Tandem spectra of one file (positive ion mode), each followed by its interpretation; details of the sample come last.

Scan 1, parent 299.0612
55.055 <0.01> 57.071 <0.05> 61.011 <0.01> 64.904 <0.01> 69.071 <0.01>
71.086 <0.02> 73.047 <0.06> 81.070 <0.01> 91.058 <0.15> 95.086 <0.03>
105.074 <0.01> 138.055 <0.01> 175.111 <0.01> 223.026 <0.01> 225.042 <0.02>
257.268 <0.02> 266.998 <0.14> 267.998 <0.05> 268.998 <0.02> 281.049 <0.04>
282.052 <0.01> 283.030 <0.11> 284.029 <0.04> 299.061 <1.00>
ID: Probably not a sample metabolite as such: iron adduct ion, FeC9H23O5S+. Estimated probability 0.63. Observed at 100 s.

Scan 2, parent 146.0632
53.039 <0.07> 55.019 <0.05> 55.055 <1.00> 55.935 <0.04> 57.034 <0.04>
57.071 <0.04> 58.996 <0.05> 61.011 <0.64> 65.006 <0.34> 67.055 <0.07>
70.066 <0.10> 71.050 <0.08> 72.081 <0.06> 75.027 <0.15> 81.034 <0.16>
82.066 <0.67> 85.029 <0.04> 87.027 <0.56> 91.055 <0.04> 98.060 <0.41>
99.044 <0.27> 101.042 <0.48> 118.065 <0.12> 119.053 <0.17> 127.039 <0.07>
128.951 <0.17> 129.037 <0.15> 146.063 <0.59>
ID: Tentatively 5-methylsulfinylpentyl nitrile, C[S+]([O-])CCCCC#N (C6H11NOS, [M+H]+). Likely class: Sulfoxides. Estimated probability 0.64. Observed at 88 s.
Chance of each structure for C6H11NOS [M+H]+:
- 5-methylsulfinylpentyl nitrile, C[S+]([O-])CCCCC#N (0.64)
- something else (0.36)
Peaks:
- m/z 53.039 C4H5+ (loss of C2H7NOS)
- m/z 55.019 C3H3O+ (loss of C3H9NS)
- m/z 55.055 C4H7+ (loss of C2H5NOS)
- m/z 57.034 C3H5O+ (loss of C3H7NS)
- m/z 57.071 C4H9+ (loss of C2H3NOS)
- m/z 58.996 C2H3S+ (loss of C4H9NO)
- m/z 61.011 C2H5S+ (loss of C4H7NO)
- m/z 65.006 CH5OS+ (loss of C5H7N)
- m/z 67.055 C5H7+ (loss of CH5NOS)
- m/z 70.066 C4H8N+ (loss of C2H4OS)
- m/z 71.050 C4H7O+ (loss of C2H5NS)
- m/z 72.081 C4H10N+ (loss of C2H2OS)
- m/z 75.027 C3H7S+ (loss of C3H5NO)
- m/z 81.034 C5H5O+ (loss of CH7NS)
- m/z 82.066 C5H8N+ (loss of CH4OS)
- m/z 87.027 C4H7S+ (loss of C2H5NO)
- m/z 98.060 C5H8NO+ (loss of CH4S)
- m/z 101.042 C5H9S+ (loss of CH3NO)
- m/z 119.053 C5H11OS+ (loss of HCN)
- m/z 129.037 C6H9OS+ (loss of NH3)
- m/z 146.063 C6H12NOS+ (precursor)

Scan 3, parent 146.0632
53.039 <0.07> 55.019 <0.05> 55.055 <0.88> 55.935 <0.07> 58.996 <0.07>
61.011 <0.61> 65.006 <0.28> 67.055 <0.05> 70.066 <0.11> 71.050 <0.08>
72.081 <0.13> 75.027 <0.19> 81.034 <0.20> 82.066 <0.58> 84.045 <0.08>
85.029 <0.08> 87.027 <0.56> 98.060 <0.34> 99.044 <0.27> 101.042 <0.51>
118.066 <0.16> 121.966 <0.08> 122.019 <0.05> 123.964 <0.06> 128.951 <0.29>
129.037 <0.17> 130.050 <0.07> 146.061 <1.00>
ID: Losses from the precursor: NH3 to 129.037, CH3NO to 101.042, CH4S to 98.060. Low-mass fragments fit 98.060 C5H8NO+, 84.045 C4H6NO+, 82.066 C5H8N+, 72.081 C4H10N+, 71.050 C4H7O+, 70.066 C4H8N+, 67.055 C5H7+, 55.019 C3H3O+, 53.039 C4H5+. Observed at 76 s.

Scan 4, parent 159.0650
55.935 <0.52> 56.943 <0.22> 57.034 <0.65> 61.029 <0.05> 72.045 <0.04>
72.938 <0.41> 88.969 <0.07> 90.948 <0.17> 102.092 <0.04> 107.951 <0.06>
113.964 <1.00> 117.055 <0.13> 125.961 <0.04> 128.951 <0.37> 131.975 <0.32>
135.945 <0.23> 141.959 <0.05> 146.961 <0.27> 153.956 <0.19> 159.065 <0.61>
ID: Ion formula C7H11O4+; adduct and structure open. Possibly formed in the source. Some main peaks are unassigned, so the spectrum may be mixed. Observed at 103 s.

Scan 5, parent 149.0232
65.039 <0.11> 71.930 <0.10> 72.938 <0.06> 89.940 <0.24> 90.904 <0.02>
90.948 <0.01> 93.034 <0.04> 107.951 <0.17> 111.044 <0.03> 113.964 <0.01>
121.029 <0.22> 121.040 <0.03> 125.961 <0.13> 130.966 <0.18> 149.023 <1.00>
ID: Likely inorganic or metal-containing ion. Estimated probability 0.80. Observed at 106 s.

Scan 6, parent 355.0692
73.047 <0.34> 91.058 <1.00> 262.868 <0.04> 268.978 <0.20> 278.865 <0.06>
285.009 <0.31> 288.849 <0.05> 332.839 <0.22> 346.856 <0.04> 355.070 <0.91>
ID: Likely siloxane background ion. Estimated probability 0.95. Observed at 104 s.

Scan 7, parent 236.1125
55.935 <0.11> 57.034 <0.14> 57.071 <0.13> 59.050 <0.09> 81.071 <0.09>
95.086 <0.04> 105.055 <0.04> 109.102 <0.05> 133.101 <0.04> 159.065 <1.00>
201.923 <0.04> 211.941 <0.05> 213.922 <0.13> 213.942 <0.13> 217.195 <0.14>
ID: Tentatively triacetin, CC(=O)OCC(COC(C)=O)OC(C)=O (C9H14O6, [M+NH4]+). Estimated probability 0.56. Observed at 109 s.
Chance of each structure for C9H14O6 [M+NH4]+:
- triacetin, CC(=O)OCC(COC(C)=O)OC(C)=O (0.56)
- dimethyl 3-acetyloxypentanedioate, COC(=O)CC(CC(=O)OC)OC(C)=O (0.04)
- something else (0.40)
Peaks:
- m/z 57.034 C3H5O+
- m/z 57.071 C4H9+
- m/z 59.050 C3H7O+
- m/z 81.071 C6H9+
- m/z 95.086 C7H11+
- m/z 105.055 C4H9O3+
- m/z 109.102 C8H13+
- m/z 159.065 C7H11O4+ (loss of C2H7NO2)

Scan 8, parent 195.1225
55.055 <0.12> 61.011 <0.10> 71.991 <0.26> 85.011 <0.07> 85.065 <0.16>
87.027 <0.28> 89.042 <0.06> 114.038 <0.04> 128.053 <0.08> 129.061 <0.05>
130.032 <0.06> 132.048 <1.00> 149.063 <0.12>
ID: Best ion formula, uncertain: C8H19O5+. Some main peaks are unassigned, so the spectrum may be mixed. Observed at 114 s.

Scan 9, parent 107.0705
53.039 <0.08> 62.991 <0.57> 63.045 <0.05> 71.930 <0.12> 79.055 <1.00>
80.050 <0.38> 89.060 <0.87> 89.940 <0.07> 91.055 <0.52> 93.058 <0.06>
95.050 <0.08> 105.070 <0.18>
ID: Ion formula C4H11O3+; adduct and structure open. Some main peaks are unassigned, so the spectrum may be mixed. Observed at 96 s.

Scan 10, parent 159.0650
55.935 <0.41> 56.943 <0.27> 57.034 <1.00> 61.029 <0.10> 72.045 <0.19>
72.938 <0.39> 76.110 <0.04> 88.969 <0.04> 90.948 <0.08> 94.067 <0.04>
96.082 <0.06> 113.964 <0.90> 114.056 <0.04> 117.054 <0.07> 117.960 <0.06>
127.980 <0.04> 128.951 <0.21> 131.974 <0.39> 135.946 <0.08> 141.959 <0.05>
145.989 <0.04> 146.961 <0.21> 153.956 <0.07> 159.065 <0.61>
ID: Ion formula C7H11O4+; adduct and structure open. This scan alone may not settle the call. Some main peaks are unassigned, so the spectrum may be mixed. Observed at 91 s.

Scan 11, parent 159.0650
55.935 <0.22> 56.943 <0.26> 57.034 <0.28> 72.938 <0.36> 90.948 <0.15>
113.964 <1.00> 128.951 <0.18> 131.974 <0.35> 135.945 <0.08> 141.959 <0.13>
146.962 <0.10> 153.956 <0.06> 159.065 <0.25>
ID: Ion formula C7H11O4+; adduct and structure open. Possibly formed in the source. Some main peaks are unassigned, so the spectrum may be mixed. Observed at 66 s.

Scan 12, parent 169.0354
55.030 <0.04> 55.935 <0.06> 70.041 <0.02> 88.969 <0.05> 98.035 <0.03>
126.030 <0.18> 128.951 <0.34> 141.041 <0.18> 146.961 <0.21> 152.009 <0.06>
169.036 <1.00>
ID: [M+H]+ of C5H4N4O3, probably Uric acid, O=c1[nH]c(=O)c2[nH]c(O)nc2[nH]1. Observed at 70 s.

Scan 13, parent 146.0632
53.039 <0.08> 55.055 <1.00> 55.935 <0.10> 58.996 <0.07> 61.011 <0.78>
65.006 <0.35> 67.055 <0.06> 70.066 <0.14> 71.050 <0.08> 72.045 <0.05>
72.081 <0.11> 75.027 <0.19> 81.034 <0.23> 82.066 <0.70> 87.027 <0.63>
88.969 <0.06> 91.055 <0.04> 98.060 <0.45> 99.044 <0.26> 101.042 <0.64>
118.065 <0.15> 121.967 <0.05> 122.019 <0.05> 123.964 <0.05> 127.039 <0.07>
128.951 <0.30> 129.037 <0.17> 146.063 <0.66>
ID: Tentatively 5-methylsulfinylpentyl nitrile, C[S+]([O-])CCCCC#N or a related isomer (C6H11NOS, [M+H]+). Estimated probability 0.50. Observed at 100 s.
Chance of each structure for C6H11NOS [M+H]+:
- 5-methylsulfinylpentyl nitrile, C[S+]([O-])CCCCC#N (0.24)
- CSCCCCC#[N+][O-] (in silico) (0.03)
- something else (0.73)
Peaks:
- m/z 53.039 C4H5+ (loss of C2H7NOS)
- m/z 55.055 C4H7+ (loss of C2H5NOS)
- m/z 58.996 C2H3S+ (loss of C4H9NO)
- m/z 61.011 C2H5S+ (loss of C4H7NO)
- m/z 65.006 CH5OS+ (loss of C5H7N)
- m/z 67.055 C5H7+ (loss of CH5NOS)
- m/z 70.066 C4H8N+ (loss of C2H4OS)
- m/z 71.050 C4H7O+ (loss of C2H5NS)
- m/z 72.045 C3H6NO+ (loss of C3H6S)
- m/z 72.081 C4H10N+ (loss of C2H2OS)
- m/z 75.027 C3H7S+ (loss of C3H5NO)
- m/z 81.034 C5H5O+ (loss of CH7NS)
- m/z 82.066 C5H8N+ (loss of CH4OS)
- m/z 87.027 C4H7S+ (loss of C2H5NO)
- m/z 98.060 C5H8NO+ (loss of CH4S)
- m/z 101.042 C5H9S+ (loss of CH3NO)
- m/z 129.037 C6H9OS+ (loss of NH3)
- m/z 146.063 C6H12NOS+ (precursor)

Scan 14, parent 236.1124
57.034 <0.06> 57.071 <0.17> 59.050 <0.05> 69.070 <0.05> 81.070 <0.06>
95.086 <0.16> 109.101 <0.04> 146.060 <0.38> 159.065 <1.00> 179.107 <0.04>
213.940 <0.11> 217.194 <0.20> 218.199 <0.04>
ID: Best ion formula, uncertain: C9H18NO6+. Estimated probability 0.84. Observed at 86 s.
Chance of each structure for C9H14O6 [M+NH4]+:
- triacetin, CC(=O)OCC(COC(C)=O)OC(C)=O (0.30)
- something else (0.70)
Peaks:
- m/z 57.034 C3H5O+
- m/z 57.071 C4H9+
- m/z 59.050 C3H7O+
- m/z 69.070 C5H9+
- m/z 81.070 C6H9+
- m/z 95.086 C7H11+
- m/z 109.101 C8H13+
- m/z 146.060 C9H8NO+ (loss of H10O5)
- m/z 159.065 C7H11O4+ (loss of C2H7NO2)

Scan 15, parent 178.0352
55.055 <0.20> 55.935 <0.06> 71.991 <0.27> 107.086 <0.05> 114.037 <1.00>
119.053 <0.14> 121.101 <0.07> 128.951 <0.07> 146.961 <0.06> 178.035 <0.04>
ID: [M+H]+ of C6H11NOS2, probably sulforaphane, C[S+]([O-])CCCCN=C=S. Estimated probability 0.74. Observed at 86 s.
Chance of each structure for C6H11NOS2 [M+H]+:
- sulforaphane, C[S+]([O-])CCCCN=C=S (0.74)
- something else (0.26)
Peaks:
- m/z 55.055 C4H7+
- m/z 71.991 C2H2NS+
- m/z 114.037 C5H8NS+ (piece *CCCCN=C=S)
- m/z 119.053 C5H11OS+ (piece *CCCC[S+](C)[O-])
- m/z 178.035 C6H12NOS2+ (precursor)

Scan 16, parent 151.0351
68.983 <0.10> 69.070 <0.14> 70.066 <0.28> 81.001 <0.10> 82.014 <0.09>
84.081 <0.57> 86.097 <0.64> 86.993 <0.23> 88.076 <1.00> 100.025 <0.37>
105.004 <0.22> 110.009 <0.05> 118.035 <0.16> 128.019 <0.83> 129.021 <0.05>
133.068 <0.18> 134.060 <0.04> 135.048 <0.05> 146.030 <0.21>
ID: Probably not a sample metabolite as such: magnesium adduct ion, MgC5H7N2O2+. This scan alone may not settle the call. Estimated probability 0.77. Observed at 44 s.

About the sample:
Run type: pooled QC
Title: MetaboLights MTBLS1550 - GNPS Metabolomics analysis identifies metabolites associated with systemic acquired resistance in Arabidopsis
Tags: GNPS Metabolomics MetaboLights
